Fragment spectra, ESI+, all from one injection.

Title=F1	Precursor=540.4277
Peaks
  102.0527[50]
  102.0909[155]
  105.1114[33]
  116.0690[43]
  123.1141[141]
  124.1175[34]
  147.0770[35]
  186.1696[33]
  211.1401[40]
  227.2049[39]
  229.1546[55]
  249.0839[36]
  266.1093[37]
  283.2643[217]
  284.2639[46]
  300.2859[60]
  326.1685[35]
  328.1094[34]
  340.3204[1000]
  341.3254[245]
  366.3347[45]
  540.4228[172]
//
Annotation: Ion formula probably C31H58NO6+. A better scan would help confirm this. Retention time: 8.0 min.
Fragment ions: 540.4228: C31H58NO6+ (precursor); 366.3347: C23H44NO2+; 340.3204: C21H42NO2+; 102.0909: C5H12NO+

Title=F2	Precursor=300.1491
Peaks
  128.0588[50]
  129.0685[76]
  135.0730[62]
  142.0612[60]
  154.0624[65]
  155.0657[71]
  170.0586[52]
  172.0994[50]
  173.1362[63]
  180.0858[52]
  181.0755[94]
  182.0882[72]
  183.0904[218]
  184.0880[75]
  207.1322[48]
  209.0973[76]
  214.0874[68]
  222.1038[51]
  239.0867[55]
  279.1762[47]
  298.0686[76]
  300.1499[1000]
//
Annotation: Ion formula probably C20H18N3+. Retention time: 8.2 min.

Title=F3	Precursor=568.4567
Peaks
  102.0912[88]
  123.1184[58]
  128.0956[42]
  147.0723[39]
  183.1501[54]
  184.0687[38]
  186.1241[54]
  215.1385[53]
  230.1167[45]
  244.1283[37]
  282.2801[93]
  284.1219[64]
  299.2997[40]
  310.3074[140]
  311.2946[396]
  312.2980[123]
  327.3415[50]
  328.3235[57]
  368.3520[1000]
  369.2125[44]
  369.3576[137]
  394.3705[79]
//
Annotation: C33H62NO6+; most likely C33H61NO6 as [M+H]+. No structure assigned. A better scan would help confirm this. Retention time: 8.4 min.
Fragment ions: 368.3520: C23H46NO2+; 230.1167: C14H16NO2+; 102.0912: C5H12NO+
Structure candidates for C33H61NO6 [M+H]+, most likely first: CCCCCCCCCCCCCCCCCC(=O)OCCN1C(C)(C)CC(OC(=O)CCC(=O)O)CC1(C)C (in silico): 0.18; something else: 0.82

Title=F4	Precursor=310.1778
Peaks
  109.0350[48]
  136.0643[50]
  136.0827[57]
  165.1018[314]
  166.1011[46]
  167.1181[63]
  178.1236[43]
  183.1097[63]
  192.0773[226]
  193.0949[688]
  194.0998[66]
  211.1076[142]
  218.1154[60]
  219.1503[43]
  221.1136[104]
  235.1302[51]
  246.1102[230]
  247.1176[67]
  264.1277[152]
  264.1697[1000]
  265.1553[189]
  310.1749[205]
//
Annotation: Neutral losses: CH3NO to 265.1553. No formula scored well. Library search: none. Retention time: 8.4 min.

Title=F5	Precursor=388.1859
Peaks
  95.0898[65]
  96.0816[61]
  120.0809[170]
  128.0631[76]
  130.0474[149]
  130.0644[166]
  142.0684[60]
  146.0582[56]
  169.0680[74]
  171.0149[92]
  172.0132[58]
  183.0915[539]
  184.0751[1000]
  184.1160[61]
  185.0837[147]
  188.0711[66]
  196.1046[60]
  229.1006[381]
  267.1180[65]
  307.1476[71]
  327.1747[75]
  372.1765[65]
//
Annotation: Fragments with one fitting formula: 130.0644 C9H8N+, 120.0809 C8H10N+. Possible markers: 130.0644 (indole methylene), 120.0809 (phenylalanine immonium). No formula scored well. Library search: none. Retention time: 8.5 min.

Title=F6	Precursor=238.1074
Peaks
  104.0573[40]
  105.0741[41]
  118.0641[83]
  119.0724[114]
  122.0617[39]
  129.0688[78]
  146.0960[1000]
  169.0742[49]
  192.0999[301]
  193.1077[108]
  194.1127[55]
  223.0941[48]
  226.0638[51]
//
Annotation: C12H16NO4+; most likely C12H15NO4 as [M+H]+. No structure assigned. Likely class: Carboxylic acids and derivatives. A better scan would help confirm this. Retention time: 8.8 min.
Fragment ions: 146.0960: C10H12N+; 129.0688: C10H9+; 119.0724: C8H9N+•; 118.0641: C8H8N+
Structure candidates for C12H15NO4 [M+H]+, most likely first: 1-carboxyethylphenylalanine, CC(NC(Cc1ccccc1)C(=O)O)C(=O)O: 0.27; something else: 0.73

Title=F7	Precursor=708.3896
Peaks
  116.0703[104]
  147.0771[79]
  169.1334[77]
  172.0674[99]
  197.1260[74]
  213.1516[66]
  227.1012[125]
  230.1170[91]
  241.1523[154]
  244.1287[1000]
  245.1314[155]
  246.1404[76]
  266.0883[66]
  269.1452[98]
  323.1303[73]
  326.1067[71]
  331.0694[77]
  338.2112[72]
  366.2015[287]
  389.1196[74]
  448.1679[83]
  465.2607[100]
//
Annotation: Fragments with one fitting formula: 169.1334 C9H17N2O+, 116.0703 C5H10NO2+. No formula scored well. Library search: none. Retention time: 9.0 min.

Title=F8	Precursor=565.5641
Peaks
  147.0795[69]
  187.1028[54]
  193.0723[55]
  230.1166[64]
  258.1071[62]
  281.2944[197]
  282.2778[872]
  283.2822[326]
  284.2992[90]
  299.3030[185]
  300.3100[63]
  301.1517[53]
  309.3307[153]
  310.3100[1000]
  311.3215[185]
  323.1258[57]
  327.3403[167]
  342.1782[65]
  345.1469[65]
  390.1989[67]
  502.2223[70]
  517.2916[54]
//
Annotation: Likely N-[2-(hexadecanoylamino)ethyl]octadecanamide, CCCCCCCCCCCCCCCCCC(=O)NCCNC(=O)CCCCCCCCCCCCCCC or a close isomer (C36H72N2O2, [M+H]+). Likely class: Fatty Acyls. A better scan would help confirm this. Retention time: 9.0 min.
Fragment ions: 310.3100: C20H40NO+; 299.3030: C18H39N2O+; 282.2778: C18H36NO+; 281.2944: C18H37N2+; 147.0795: C10H11O+
Structure candidates for C36H72N2O2 [M+H]+, most likely first: N-[2-(hexadecanoylamino)ethyl]octadecanamide, CCCCCCCCCCCCCCCCCC(=O)NCCNC(=O)CCCCCCCCCCCCCCC: 0.74; something else: 0.26

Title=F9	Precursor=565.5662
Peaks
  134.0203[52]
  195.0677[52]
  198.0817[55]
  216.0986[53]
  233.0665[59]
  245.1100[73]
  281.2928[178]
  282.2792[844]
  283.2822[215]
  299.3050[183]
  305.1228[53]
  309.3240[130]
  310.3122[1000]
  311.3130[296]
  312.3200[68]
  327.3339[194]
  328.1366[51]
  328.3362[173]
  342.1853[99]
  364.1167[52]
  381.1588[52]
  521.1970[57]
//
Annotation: Ion formula C36H73N2O2+; adduct and structure open. A better scan would help confirm this. Retention time: 9.0 min.

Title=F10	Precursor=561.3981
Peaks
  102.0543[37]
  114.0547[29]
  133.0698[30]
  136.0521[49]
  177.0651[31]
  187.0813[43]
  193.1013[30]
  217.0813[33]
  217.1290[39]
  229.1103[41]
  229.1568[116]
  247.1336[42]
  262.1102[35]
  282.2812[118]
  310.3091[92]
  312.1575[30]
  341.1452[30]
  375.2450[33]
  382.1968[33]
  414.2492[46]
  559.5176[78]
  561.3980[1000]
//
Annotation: Fragments with one fitting formula: 114.0547 C5H8NO2+, 102.0543 C4H8NO2+. No formula scored well. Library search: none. Retention time: 9.2 min.

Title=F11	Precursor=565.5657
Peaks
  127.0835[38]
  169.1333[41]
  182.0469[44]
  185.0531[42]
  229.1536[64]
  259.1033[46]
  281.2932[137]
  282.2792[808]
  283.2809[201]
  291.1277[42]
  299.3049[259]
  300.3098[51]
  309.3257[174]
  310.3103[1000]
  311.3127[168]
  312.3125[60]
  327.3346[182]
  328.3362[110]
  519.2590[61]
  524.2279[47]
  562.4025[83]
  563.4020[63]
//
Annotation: Likely N-[2-(hexadecanoylamino)ethyl]octadecanamide, CCCCCCCCCCCCCCCCCC(=O)NCCNC(=O)CCCCCCCCCCCCCCC or a close isomer (C36H72N2O2, [M+H]+). Retention time: 9.2 min.
Fragment ions: 327.3346: C20H43N2O+; 310.3103: C20H40NO+; 309.3257: C20H41N2+; 299.3049: C18H39N2O+; 281.2932: C18H37N2+; 169.1333: C9H17N2O+
Structure candidates for C36H72N2O2 [M+H]+, most likely first: N-[2-(hexadecanoylamino)ethyl]octadecanamide, CCCCCCCCCCCCCCCCCC(=O)NCCNC(=O)CCCCCCCCCCCCCCC: 0.70; something else: 0.30

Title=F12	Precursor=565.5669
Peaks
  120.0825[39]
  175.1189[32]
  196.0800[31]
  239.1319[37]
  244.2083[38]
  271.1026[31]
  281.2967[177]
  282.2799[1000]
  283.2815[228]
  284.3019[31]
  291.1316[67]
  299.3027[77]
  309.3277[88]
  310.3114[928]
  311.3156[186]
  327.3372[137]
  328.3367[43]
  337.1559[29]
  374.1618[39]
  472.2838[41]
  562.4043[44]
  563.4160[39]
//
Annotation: Ion formula C36H73N2O2+; adduct and structure open. A better scan would help confirm this. Retention time: 9.2 min.

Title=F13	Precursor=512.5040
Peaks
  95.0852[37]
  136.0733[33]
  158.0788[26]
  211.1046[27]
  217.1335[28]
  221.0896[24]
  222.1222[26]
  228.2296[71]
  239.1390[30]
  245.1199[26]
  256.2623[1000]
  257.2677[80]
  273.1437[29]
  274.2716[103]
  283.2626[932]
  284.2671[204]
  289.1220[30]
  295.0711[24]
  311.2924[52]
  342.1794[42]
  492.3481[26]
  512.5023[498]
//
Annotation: Ion formula C32H66NO3+; adduct and structure open. A better scan would help confirm this. Retention time: 9.3 min.
Fragment ions: 512.5023: C32H66NO3+ (precursor); 311.2924: C20H39O2+; 283.2626: C18H35O2+; 274.2716: C16H36NO2+; 256.2623: C16H34NO+
Structure candidates for C32H65NO3 [M+H]+, most likely first: 2-[dodecyl(2-hydroxyethyl)amino]ethyl hexadecanoate, CCCCCCCCCCCCCCCC(=O)OCCN(CCO)CCCCCCCCCCCC: 0.10; something else: 0.90

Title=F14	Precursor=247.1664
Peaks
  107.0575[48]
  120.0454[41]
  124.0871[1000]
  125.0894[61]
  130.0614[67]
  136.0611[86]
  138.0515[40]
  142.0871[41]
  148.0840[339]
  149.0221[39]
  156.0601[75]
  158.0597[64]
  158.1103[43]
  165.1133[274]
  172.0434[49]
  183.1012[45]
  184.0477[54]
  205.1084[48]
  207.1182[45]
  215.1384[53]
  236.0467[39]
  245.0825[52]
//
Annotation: Ion formula probably C12H19N6+. A better scan would help confirm this. Retention time: 9.3 min.
Fragment ions: 165.1133: C8H13N4+; 136.0611: C5H6N5+; 124.0871: C6H10N3+

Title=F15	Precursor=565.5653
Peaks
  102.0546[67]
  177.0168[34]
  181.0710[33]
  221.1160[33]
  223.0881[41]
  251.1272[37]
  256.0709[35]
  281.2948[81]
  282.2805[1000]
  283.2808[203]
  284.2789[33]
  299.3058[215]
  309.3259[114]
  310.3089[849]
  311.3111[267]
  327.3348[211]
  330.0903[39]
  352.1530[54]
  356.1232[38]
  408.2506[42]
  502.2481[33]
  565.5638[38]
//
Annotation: Ion formula C36H73N2O2+; adduct and structure open. A better scan would help confirm this. Retention time: 9.3 min.

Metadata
Acquired on: maXis
Preparation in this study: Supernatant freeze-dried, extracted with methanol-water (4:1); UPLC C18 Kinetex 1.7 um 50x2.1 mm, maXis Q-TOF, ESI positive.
Extract: methanol-water (4:1)
Time: day 9
Medium: BHI broth, anaerobic
Run type: medium control
Data set: C.acnes and S.aureus BHI coculture
